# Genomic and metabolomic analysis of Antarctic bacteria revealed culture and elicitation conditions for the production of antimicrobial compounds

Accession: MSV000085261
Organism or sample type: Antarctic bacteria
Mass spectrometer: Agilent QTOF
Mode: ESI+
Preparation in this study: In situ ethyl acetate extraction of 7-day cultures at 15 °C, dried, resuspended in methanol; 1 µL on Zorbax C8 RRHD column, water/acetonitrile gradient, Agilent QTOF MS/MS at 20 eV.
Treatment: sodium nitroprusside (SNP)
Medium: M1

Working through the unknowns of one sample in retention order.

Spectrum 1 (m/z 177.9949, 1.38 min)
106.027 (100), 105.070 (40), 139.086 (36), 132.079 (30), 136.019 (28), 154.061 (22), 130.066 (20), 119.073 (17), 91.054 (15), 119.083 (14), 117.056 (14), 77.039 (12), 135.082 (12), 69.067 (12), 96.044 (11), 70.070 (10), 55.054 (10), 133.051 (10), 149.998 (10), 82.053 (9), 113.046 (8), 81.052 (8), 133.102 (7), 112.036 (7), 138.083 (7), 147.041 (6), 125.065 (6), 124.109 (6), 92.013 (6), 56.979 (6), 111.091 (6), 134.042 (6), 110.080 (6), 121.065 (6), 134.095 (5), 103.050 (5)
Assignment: No confident match or formula.

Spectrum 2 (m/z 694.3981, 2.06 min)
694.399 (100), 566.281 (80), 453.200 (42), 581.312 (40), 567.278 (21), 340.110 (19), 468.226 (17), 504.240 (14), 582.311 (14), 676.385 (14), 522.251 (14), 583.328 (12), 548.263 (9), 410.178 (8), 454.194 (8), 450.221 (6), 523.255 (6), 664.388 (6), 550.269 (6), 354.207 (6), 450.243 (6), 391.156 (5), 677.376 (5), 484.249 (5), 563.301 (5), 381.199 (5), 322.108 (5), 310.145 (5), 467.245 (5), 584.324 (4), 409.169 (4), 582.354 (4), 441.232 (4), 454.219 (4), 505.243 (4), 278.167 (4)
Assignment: Precursor loses H2O to 676.385.

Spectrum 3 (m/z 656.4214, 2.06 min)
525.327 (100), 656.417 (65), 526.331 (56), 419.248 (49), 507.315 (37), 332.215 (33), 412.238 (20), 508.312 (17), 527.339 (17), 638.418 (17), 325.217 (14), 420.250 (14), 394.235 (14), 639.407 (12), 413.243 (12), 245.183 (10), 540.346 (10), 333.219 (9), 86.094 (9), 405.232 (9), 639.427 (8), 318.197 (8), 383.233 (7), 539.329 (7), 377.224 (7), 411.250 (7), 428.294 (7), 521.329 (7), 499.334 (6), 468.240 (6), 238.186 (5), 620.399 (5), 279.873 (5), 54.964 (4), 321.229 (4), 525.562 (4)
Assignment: Likely Globomycin, CCCCCCC1OC(=O)CN=C(O)C(C(C)O)N=C(O)C(CO)N=C(O)C(C(C)CC)N=C(O)C(CC(C)C)N(C)C(=O)C1C (C32H57N5O9, [M+H]+). (p = 0.71).
Peak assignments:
  656.417 C32H58N5O9+ precursor
  620.399 C32H54N5O7+ loss of 2 H2O
  539.329 C28H47N2O8+
  527.339 C26H47N4O7+
  521.329 C27H45N4O6+
  468.240 C21H34N5O7+
  428.294 C18H42N3O8+
  419.248 C18H35N4O7+
  412.238 C15H34N5O8+
  411.250 C21H35N2O6+
  405.232 C17H33N4O7+
  394.235 C20H32N3O5+
  377.224 C17H33N2O7+
  332.215 C15H30N3O5+
  325.217 C22H29O2+
  318.197 C21H24N3+
  238.186 C8H24N5O3+
Structure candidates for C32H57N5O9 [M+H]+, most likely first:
  Globomycin, CCCCCCC1OC(=O)CN=C(O)C(C(C)O)N=C(O)C(CO)N=C(O)C(C(C)CC)N=C(O)C(CC(C)C)N(C)C(=O)C1C: 71%
  other: 29%

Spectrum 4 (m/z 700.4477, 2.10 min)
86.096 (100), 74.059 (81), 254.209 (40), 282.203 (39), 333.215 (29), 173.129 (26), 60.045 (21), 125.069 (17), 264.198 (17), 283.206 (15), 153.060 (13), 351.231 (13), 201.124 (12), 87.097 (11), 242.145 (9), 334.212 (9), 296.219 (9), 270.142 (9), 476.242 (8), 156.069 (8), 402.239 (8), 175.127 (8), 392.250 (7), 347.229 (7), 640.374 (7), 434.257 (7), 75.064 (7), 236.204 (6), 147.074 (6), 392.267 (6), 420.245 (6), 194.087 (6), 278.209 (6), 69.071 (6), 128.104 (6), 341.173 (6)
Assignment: By mass alone: 86.096 C5H12N+, 74.059 C3H8NO+, 60.045 C2H6NO+.

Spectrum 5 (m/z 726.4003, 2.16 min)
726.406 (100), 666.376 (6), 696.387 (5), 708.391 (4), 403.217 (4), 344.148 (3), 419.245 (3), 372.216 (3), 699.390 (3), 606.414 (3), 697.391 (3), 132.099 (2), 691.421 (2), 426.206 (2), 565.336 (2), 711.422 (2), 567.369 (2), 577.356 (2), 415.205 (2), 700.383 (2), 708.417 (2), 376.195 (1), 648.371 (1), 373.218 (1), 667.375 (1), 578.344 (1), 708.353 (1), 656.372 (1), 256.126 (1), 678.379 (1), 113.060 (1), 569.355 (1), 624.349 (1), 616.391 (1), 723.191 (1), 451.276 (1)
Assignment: Precursor loses H2O to 708.391, HCN to 699.390, CH2O to 696.387, C2H4O2 to 666.376. Formula candidates: C44H56NO8+, score 0.53. Top candidate: [M+H]+ of C44H55NO8. Under C44H56NO8+: peaks explained: 708.391 C44H54NO7+, 700.383 C42H54NO8+, 699.390 C43H55O8+, 696.387 C43H54NO7+, 678.379 C43H52NO6+, 666.376 C42H52NO6+, 648.371 C42H50NO5+, 569.355 C38H49O4+, 567.369 C35H51O6+, 426.206 C28H28NO3+, 415.205 C31H27O+, 376.195 C17H30NO8+, 372.216 C22H30NO4+, 344.148 C19H22NO5+, 113.060 C6H9O2+.

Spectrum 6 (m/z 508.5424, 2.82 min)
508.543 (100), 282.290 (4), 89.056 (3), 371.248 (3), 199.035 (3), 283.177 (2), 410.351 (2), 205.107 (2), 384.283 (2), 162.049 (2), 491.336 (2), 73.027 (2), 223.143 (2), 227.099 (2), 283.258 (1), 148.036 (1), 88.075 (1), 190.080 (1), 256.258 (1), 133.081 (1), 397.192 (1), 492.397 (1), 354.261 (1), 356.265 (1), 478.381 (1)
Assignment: Tentative composition C34H70NO+. A better scan would help confirm this.

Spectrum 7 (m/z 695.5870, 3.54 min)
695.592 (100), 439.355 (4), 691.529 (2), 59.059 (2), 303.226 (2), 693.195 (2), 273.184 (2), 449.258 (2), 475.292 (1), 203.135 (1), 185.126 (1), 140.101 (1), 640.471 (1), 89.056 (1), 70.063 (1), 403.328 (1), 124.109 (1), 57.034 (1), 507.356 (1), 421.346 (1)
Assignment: By mass alone: 70.063 C4H8N+, 59.059 C2H7N2+, 57.034 C3H5O+.
